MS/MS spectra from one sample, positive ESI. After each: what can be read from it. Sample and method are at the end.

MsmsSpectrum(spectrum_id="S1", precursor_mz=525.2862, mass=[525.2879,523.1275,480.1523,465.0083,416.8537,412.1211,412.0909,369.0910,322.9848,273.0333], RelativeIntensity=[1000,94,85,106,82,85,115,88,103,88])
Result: Tentative composition C22H46NaO12+. Another ion of the same compound would help confirm this. Observed at 2.6 min.

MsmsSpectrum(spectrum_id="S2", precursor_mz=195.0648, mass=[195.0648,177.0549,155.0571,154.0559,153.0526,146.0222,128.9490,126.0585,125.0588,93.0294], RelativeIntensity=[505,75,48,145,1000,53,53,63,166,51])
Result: Neutral losses: C2H2O to 153.0526. [M+H]+ of C10H10O4; a weak lead is Vanillin acetate, COc1cc(C=O)ccc1OC(C)=O or something close to it. Estimated probability 0.67. Observed at 2.0 min.
Chance of each structure for C10H10O4 [M+H]+: 21% Vanillin acetate, COc1cc(C=O)ccc1OC(C)=O; 79% something else

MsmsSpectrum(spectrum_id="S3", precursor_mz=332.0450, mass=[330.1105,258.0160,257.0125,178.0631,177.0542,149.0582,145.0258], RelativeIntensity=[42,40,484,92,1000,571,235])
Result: Neutral losses: C2H5NO2 to 257.0125. Tentative composition C12H14NO8S+. Estimated probability 0.81. Observed at 2.1 min.

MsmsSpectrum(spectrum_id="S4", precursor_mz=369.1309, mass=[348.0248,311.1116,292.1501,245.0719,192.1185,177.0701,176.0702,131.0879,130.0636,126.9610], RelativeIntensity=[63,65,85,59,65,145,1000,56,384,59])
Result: Tentative composition C16H21N2O8+. This scan alone may not settle the call. Estimated probability 0.72. Observed at 2.5 min.
Chance of each structure for C16H17NO8 [M+NH4]+: 14% Indolylacetylglucuronide, O=C(Cc1c[nH]c2ccccc12)OC1OC(C(=O)O)C(O)C(O)C1O; 4% O=C(O)Cc1cn(C2OC(C(=O)O)C(O)C(O)C2O)c2ccccc12 (in silico); 82% something else

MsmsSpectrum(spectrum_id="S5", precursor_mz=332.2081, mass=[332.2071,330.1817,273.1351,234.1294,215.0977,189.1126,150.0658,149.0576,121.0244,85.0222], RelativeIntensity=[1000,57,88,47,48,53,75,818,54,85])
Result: Neutral losses: C3H9N to 273.1351. Tentative composition C16H30NO6+. This scan alone may not settle the call. Estimated probability 0.75. Observed at 2.5 min.

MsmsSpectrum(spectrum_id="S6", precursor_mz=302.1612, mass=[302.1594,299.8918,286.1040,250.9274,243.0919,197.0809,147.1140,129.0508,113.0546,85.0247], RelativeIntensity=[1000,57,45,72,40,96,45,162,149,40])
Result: Tentative composition C14H24NO6+. This scan alone may not settle the call. Observed at 1.0 min.

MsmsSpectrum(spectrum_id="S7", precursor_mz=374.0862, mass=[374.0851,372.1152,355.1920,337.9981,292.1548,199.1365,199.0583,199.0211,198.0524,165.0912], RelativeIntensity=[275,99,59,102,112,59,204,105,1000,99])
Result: Neutral losses: C6H8O6 to 198.0524. Likely formula C16H17NO8 ([M+Na]+, ion C16H17NNaO8+). This scan alone may not settle the call. Estimated probability 0.80. Observed at 2.5 min.

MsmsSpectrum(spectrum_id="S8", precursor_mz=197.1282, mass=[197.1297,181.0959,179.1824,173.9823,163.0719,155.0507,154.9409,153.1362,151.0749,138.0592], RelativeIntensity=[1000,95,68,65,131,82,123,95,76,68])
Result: Tentative composition C10H17N2O2+. Another ion of the same compound would help confirm this. Observed at 2.1 min.

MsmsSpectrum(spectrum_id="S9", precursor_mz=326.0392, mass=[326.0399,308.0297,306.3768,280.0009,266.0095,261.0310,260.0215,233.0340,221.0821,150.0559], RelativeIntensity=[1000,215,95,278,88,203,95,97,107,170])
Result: Neutral losses: H2O to 308.0297. Tentative composition C11H12N5O3S2+. This scan alone may not settle the call. Observed at 2.1 min.

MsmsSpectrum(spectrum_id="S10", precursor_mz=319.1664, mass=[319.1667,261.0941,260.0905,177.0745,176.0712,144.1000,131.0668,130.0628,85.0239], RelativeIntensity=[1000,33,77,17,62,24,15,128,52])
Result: Neutral losses: C3H9N to 260.0905. Likely formula C17H22N2O4 ([M+H]+, ion C17H23N2O4+). Estimated probability 0.75. Observed at 2.5 min.
Chance of each structure for C17H22N2O4 [M+H]+: 49% C[N+](C)(C)CC(CC(=O)[O-])OC(=O)Cc1c[nH]c2ccccc12; 51% something else

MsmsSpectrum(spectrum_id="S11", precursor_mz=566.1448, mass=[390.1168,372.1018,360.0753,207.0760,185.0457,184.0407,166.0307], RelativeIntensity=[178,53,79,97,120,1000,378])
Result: Tentative composition C24H28N3O11S+. Estimated probability 0.60. Observed at 2.6 min.

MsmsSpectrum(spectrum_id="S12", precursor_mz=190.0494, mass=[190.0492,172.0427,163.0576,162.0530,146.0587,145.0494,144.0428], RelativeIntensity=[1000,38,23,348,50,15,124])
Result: Neutral losses: CO to 162.0530, CO2 to 146.0587, CH2O2 to 144.0428. Likely Kynurenic acid, O=C(O)c1cc(=O)c2ccccc2[nH]1 (C10H7NO3, [M+H]+). Estimated probability 0.77. Observed at 2.0 min.
Chance of each structure for C10H7NO3 [M+H]+: 77% Kynurenic acid, O=C(O)c1cc(=O)c2ccccc2[nH]1; 5% 8-hydroxy-2-quinolinecarboxylic acid, O=C(O)c1ccc2cccc(O)c2n1; 18% something else

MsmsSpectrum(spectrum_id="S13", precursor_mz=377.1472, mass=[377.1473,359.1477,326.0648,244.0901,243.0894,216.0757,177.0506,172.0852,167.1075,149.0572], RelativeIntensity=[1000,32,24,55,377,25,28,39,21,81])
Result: Likely Riboflavin, Cc1cc2nc3c(=O)[nH]c(=O)nc-3n(CC(O)C(O)C(O)CO)c2cc1C (C17H20N4O6, [M+H]+). Estimated probability 0.82. Observed at 2.4 min.
Chance of each structure for C17H20N4O6 [M+H]+: 82% Riboflavin, Cc1cc2nc3c(=O)[nH]c(=O)nc-3n(CC(O)C(O)C(O)CO)c2cc1C; 6% Cc1ccc2c(nc3c(=O)[nH]c(=O)nc-3n2CC(O)C(O)C(O)CO)c1C; 4% Cc1cc2nc3[nH]c(=O)n(CC(O)C(O)C(O)CO)c(=O)c3nc2cc1C; 8% something else

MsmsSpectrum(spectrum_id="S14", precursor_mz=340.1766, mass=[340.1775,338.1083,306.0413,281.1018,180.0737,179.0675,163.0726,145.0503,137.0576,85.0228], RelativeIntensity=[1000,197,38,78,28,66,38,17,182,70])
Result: Neutral losses: C3H9N to 281.1018. Tentative composition C17H26NO6+. This scan alone may not settle the call. Observed at 2.3 min.

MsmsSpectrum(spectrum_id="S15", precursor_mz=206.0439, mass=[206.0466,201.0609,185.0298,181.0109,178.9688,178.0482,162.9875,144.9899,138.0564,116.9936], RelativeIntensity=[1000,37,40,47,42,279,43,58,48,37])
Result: Neutral losses: CO to 178.0482. Tentative formulas, best first: C10H8NO4+ 0.24. Observed at 1.7 min.

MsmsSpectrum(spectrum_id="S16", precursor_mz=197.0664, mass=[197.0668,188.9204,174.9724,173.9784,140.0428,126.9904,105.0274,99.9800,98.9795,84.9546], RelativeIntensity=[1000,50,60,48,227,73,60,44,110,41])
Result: Ion formula C7H9N4O3+; adduct and structure open. This scan alone may not settle the call. Observed at 1.4 min.

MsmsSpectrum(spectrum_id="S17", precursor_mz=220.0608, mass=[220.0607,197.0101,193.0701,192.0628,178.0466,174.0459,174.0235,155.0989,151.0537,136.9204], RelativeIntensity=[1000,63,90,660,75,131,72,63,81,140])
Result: Tentative composition C11H10NO4+. This scan alone may not settle the call. Estimated probability 0.84. Observed at 2.3 min.
Chance of each structure for C11H9NO4 [M+H]+: 5% 4-hydroxy-8-methoxyquinoline-2-carboxylic acid, COc1cccc2c(O)cc(C(=O)O)nc12; 3% 6-Methoxykynurenic acid, COc1ccc2[nH]c(C(=O)O)cc(=O)c2c1; 3% 3-hydroxy-7-methoxyquinoline-2-carboxylic acid, COc1ccc2cc(O)c(C(=O)O)nc2c1; 89% something else

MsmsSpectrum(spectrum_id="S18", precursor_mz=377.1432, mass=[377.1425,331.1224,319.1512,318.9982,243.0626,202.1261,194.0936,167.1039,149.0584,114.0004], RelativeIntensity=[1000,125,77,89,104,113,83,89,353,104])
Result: Tentatively Riboflavin, Cc1cc2nc3c(=O)[nH]c(=O)nc-3n(CC(O)C(O)C(O)CO)c2cc1C (C17H20N4O6, [M+H]+). Class: Pteridines and derivatives. This scan alone may not settle the call. Estimated probability 0.53. Observed at 2.3 min.
Chance of each structure for C17H20N4O6 [M+H]+: 53% Riboflavin, Cc1cc2nc3c(=O)[nH]c(=O)nc-3n(CC(O)C(O)C(O)CO)c2cc1C; 3% Cc1ccc2c(nc3c(=O)[nH]c(=O)nc-3n2CC(O)C(O)C(O)CO)c1C; 44% something else

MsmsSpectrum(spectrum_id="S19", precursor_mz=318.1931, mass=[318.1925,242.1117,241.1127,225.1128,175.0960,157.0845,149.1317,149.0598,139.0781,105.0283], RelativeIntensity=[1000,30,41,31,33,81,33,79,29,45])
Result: Tentative composition C15H28NO6+. This scan alone may not settle the call. Observed at 2.3 min.

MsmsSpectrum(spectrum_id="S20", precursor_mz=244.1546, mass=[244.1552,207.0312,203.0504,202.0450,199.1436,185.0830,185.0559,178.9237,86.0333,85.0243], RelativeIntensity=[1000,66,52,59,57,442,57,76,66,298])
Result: Ion formula C12H22NO4+; adduct and structure open. This scan alone may not settle the call. Observed at 2.0 min.

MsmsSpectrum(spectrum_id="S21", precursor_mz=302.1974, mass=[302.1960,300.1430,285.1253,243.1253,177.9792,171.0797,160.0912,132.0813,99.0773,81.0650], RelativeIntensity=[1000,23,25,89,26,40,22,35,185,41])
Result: Neutral losses: C3H9N to 243.1253. Ion formula C15H28NO5+; adduct and structure open. This scan alone may not settle the call. Observed at 2.4 min.

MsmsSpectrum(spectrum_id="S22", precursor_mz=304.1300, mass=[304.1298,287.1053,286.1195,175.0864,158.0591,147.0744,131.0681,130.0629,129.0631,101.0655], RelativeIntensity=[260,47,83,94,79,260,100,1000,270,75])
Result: Fragment formulas: 147.0744 C5H11N2O3+, 130.0629 C9H8N+. Tentatively indol-3-ylacetylglutamine, NC(=O)CCC(NC(=O)Cc1c[nH]c2ccccc12)C(=O)O (C15H17N3O4, [M+H]+). Estimated probability 0.65. Observed at 2.4 min.
Chance of each structure for C15H17N3O4 [M+H]+: 65% indol-3-ylacetylglutamine, NC(=O)CCC(NC(=O)Cc1c[nH]c2ccccc12)C(=O)O; 5% NC(=O)CCC(NC(=O)Cc1cc2ccccc2[nH]1)C(=O)O; 30% something else

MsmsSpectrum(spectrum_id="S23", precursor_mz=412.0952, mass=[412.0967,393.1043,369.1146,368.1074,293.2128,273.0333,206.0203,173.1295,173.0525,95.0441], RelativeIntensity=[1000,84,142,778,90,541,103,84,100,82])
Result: Ion formula C18H19N3NaO5S+; adduct and structure open. Another ion of the same compound would help confirm this. Observed at 2.6 min.

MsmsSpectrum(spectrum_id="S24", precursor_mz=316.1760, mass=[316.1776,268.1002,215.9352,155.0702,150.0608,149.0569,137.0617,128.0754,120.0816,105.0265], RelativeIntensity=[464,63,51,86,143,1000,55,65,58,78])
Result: Tentative composition C15H26NO6+. Much of the strong signal is not assigned to this ion. Observed at 2.1 min.

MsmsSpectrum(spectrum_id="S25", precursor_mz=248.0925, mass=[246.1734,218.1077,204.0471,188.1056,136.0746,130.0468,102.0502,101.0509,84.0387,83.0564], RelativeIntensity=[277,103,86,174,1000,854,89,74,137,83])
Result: Tentative composition C13H14NO4+. Observed at 2.2 min.

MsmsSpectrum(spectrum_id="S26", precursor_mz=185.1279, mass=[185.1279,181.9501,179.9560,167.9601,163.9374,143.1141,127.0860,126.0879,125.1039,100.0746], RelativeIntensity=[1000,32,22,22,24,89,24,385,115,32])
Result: Ion formula C9H17N2O2+; adduct and structure open. This scan alone may not settle the call. Observed at 1.2 min.

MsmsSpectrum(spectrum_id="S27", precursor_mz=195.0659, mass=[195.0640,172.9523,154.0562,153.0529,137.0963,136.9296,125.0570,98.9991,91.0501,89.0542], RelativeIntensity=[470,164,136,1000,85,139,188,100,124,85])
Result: Likely formula C10H10O4 ([M+H]+, ion C10H11O4+). Estimated probability 0.81. Observed at 1.3 min.
Chance of each structure for C10H10O4 [M+H]+: 27% Vanillin acetate, COc1cc(C=O)ccc1OC(C)=O; 73% something else

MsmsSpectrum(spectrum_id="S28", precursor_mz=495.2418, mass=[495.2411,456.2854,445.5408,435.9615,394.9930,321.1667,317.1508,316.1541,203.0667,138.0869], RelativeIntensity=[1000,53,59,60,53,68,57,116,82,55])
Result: Tentative composition C22H39O12+. This scan alone may not settle the call. Observed at 2.5 min.

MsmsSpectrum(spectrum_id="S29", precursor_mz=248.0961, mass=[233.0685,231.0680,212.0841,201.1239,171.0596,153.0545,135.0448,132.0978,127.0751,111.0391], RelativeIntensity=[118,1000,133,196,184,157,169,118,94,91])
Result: Neutral losses: NH3 to 231.0680. Tentative composition C10H18NO4S+. This scan alone may not settle the call. Estimated probability 0.84. Observed at 1.3 min.

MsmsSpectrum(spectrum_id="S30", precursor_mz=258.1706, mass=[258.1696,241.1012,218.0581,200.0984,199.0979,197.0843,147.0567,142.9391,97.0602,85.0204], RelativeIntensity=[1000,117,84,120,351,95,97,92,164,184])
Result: Neutral losses: C3H9N to 199.0979. Tentative composition C13H24NO4+. This scan alone may not settle the call. Observed at 2.3 min.

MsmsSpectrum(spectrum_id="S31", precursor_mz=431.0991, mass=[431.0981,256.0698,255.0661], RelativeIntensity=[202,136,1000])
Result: Neutral losses: C6H8O6 to 255.0661. Likely formula C21H18O10 ([M+H]+, ion C21H19O10+). Estimated probability 0.84. Observed at 2.5 min.
Chance of each structure for C21H18O10 [M+H]+: 49% daidzein-7-o-glucuronide, O=C(O)C1OC(Oc2ccc3c(=O)c(-c4ccc(O)cc4)coc3c2)C(O)C(O)C1O; 6% Daidzein 4'-O-glucuronide, O=C(O)C1OC(Oc2ccc(-c3coc4cc(O)ccc4c3=O)cc2)C(O)C(O)C1O; 45% something else

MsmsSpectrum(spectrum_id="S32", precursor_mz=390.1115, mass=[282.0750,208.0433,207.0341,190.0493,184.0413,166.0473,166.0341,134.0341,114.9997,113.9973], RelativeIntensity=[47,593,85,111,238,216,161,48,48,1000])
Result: Ion formula C18H20N3O5S+; adduct and structure open. Observed at 2.4 min.

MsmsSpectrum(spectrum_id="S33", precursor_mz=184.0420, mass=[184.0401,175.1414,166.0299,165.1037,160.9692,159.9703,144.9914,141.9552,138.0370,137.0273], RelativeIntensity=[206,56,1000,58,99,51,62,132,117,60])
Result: Neutral losses: H2O to 166.0299, CH2O2 to 138.0370. Tentative composition C8H10NO2S+. Possibly formed in the source. Estimated probability 0.79. Observed at 2.2 min.

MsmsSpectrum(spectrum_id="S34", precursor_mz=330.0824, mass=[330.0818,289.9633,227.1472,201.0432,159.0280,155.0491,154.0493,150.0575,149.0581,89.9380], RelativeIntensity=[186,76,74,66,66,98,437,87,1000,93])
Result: Neutral losses: C6H8O6 to 154.0493. Tentative composition C13H16NO9+. This scan alone may not settle the call. Estimated probability 0.76. Observed at 1.3 min.

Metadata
Sample origin: Homo sapiens
MS platform: maXis
Study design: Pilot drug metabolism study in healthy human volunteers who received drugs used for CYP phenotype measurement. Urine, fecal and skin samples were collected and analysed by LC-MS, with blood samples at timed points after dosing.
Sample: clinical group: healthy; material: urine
Study: DrugMetabolism
Keywords: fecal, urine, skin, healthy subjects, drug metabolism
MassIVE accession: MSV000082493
